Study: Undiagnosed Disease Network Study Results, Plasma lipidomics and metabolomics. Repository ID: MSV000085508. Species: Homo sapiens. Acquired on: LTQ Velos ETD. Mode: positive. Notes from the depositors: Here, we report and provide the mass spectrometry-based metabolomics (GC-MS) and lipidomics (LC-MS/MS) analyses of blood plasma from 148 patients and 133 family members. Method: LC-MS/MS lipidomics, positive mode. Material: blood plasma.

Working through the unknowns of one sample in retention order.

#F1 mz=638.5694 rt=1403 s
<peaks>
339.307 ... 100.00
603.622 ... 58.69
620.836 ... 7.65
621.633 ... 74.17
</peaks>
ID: Tentative composition C39H76NO5+. A better scan would help confirm this. Much of the strong signal is not assigned to this ion.

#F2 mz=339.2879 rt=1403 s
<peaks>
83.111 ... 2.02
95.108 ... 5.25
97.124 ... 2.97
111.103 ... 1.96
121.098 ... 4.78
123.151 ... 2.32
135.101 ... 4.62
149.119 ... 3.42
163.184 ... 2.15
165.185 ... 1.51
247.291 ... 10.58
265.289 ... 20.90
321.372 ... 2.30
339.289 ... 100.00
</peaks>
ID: Tentative composition C21H39O3+.

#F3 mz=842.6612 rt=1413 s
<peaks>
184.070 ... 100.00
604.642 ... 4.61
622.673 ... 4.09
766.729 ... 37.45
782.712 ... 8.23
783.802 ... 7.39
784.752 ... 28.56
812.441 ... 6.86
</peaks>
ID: Ion formula C48H93NO8P+; adduct and structure open.

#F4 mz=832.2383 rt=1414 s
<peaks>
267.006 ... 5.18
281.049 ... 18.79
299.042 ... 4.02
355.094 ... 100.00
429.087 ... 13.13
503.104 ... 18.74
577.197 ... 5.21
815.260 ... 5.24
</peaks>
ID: Likely siloxane background ion. A better scan would help confirm this. Estimated probability 0.93.

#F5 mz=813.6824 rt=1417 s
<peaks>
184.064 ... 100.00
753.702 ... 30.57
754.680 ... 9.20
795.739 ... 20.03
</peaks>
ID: Likely the lipid SM 42:2;O2 (C47H93N2O6P, [M+H]+). A better scan would help confirm this. Estimated probability 0.77.
Assigned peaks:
754.680 = C46H93NO4P+ (CHNO2 lost)

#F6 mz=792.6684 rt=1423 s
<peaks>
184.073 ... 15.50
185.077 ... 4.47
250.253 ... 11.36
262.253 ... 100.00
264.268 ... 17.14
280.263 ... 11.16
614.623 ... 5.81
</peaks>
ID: A weak lead: HexCer 42:2;O2, C48H91NO8, [M+H-H2O]+. Estimated probability 0.61.
Assigned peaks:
184.073 = C9H12O4+•
250.253 = C17H32N+
262.253 = C18H32N+
264.268 = C18H34N+
280.263 = C18H34NO+
614.623 = C42H80NO+

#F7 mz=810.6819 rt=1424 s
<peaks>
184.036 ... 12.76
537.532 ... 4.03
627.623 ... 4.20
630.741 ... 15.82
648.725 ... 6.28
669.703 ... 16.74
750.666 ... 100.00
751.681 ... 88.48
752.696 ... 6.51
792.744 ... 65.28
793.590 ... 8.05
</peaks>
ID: Tentative composition C48H92NO8+. A better scan would help confirm this.

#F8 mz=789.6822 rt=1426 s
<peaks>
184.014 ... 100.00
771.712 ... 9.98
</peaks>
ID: A weak lead: SM 40:0;O2, C45H93N2O6P, [M+H]+. Estimated probability 0.53.

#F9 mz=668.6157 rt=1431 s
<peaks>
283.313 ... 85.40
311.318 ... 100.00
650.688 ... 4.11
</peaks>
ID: Ion formula C41H82NO5+; adduct and structure open. A better scan would help confirm this. Estimated probability 0.95.

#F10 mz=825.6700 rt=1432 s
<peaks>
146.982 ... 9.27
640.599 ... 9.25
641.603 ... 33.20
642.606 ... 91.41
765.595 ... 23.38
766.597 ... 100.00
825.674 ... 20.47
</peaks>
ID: Likely the lipid SM 41:1;O2 (C46H93N2O6P, [M+Na]+). The selected precursor is its M+2 isotope peak. Estimated probability 0.75.

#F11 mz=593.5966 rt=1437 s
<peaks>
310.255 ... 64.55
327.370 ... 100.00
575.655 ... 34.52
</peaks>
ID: Tentative composition C38H77N2O2+. A better scan would help confirm this.

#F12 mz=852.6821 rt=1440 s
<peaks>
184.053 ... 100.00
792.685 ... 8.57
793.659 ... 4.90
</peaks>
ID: Tentative composition C50H95NO7P+. A better scan would help confirm this.

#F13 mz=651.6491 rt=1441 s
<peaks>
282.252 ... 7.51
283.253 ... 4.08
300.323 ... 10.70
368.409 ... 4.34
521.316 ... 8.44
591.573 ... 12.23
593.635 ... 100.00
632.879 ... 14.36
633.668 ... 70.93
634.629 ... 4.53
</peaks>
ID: Likely inorganic or metal-containing ion. A better scan would help confirm this. Estimated probability 0.78.

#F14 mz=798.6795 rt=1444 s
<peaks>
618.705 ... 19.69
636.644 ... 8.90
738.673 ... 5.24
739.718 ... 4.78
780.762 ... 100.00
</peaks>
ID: Ion formula C47H92NO8+; adduct and structure open. A better scan would help confirm this. Much of the strong signal is not assigned to this ion.

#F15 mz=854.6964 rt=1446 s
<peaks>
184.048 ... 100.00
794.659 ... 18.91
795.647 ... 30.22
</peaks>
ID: Ion C50H97NO7P+, likely [M+H]+ of C50H96NO7P; structure open. A better scan would help confirm this. Estimated probability 0.75.
Assigned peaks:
795.647 = C47H90NO6P+•

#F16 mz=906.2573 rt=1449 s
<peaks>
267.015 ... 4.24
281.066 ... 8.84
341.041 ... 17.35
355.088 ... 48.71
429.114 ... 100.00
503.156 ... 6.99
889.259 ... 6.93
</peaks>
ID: Likely siloxane background ion. A better scan would help confirm this. Estimated probability 0.93.

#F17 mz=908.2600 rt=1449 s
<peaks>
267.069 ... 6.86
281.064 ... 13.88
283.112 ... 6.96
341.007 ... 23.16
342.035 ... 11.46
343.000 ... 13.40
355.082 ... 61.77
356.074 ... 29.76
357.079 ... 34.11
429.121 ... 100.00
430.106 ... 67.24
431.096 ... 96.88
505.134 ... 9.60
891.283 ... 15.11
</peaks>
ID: Likely siloxane background ion. A better scan would help confirm this. Estimated probability 0.93.

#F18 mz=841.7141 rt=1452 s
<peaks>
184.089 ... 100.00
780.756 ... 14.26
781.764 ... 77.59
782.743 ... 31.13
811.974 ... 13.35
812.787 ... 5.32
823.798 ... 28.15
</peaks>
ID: Tentative composition C49H98N2O6P+. A better scan would help confirm this.

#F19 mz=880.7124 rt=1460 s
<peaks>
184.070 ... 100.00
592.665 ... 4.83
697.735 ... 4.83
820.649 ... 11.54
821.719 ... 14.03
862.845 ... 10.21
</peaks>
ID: Tentative composition C52H99NO7P+.

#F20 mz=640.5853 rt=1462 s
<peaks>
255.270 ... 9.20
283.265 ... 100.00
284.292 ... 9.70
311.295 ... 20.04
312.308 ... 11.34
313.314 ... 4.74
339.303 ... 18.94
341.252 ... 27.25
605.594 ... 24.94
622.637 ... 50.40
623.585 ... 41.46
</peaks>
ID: Tentative composition C39H78NO5+.

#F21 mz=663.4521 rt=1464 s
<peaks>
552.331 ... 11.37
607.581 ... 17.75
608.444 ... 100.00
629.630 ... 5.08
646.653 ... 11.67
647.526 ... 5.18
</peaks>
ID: Tentative composition C42H64O4P+. A better scan would help confirm this. Much of the strong signal is not assigned to this ion.

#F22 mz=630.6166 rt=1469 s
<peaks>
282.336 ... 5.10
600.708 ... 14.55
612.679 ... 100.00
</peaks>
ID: Tentative composition C42H80NO2+. A better scan would help confirm this. Much of the strong signal is not assigned to this ion.

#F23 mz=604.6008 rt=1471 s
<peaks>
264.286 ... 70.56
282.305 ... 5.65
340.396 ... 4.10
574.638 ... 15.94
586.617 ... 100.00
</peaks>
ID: Likely inorganic or metal-containing ion. Estimated probability 0.80.

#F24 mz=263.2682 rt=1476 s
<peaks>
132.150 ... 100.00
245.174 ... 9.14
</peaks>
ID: Tentative composition C14H35N2O2+. A better scan would help confirm this.

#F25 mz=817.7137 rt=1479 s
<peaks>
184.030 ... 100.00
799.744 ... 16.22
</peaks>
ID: Ion formula C47H98N2O6P+; adduct and structure open. A better scan would help confirm this.

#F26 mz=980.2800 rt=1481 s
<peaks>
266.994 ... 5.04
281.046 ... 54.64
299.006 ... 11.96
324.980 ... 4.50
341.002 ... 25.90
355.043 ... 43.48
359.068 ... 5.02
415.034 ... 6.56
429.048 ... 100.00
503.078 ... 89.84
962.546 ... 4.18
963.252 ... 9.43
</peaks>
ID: Likely siloxane background ion. A better scan would help confirm this. Estimated probability 0.93.

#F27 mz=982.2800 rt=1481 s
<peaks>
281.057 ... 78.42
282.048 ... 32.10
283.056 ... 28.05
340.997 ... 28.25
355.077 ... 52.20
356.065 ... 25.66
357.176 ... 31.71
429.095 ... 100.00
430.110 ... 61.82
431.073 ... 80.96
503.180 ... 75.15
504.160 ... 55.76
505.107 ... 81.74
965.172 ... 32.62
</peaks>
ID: Tentative composition C43H52NO25+. A better scan would help confirm this. Estimated probability 0.75.
Assigned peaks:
340.997 = C9H9O14+
356.065 = C7H18NO15+
357.176 = C14H29O10+
429.095 = C25H17O7+
430.110 = C18H22O12+•
503.180 = C40H23+
504.160 = C35H22NO3+

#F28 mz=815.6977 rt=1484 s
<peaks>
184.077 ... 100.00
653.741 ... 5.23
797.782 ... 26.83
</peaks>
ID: Ion formula C47H96N2O6P+; adduct and structure open.

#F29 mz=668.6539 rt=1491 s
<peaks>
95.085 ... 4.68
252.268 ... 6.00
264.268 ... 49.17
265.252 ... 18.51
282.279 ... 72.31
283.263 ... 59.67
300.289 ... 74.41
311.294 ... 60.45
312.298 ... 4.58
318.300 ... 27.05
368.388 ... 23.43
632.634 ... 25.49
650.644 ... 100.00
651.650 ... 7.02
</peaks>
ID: Likely the lipid Cer 42:0;O3 (C42H85NO4, [M+H]+). Estimated probability 0.75.
Assigned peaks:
95.085 = C7H11+
252.268 = C17H34N+
264.268 = C18H34N+
265.252 = C18H33O+
282.279 = C18H36NO+
283.263 = C18H35O2+
300.289 = C18H38NO2+
311.294 = C20H39O2+
318.300 = C18H40NO3+
368.388 = C24H50NO+
632.634 = C42H82NO2+ (2 H2O lost)
650.644 = C42H84NO3+ (H2O lost)
